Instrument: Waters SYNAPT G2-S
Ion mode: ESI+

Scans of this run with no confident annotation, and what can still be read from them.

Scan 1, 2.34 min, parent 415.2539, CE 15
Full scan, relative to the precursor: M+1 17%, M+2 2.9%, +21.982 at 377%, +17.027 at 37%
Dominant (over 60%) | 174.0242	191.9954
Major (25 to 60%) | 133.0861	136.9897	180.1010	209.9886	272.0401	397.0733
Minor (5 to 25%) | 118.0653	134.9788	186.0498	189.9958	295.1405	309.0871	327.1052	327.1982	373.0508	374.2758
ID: Composition C18H39O10+; not identified further. A better scan would help confirm this. Much of the strong signal is not assigned to this ion.

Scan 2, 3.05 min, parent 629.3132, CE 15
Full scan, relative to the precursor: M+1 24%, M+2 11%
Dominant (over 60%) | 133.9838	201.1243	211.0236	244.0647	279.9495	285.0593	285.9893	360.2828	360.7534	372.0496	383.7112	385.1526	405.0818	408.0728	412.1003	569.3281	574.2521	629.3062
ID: Composition C26H54KO14+; not identified further. This ion alone may not settle the call.

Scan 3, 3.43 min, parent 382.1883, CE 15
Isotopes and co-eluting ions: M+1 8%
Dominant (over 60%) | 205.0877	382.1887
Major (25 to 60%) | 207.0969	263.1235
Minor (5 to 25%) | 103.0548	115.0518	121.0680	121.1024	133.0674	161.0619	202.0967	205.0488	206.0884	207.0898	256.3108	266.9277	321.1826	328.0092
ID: By mass alone: 121.1024 C9H13+, 103.0548 C8H7+.
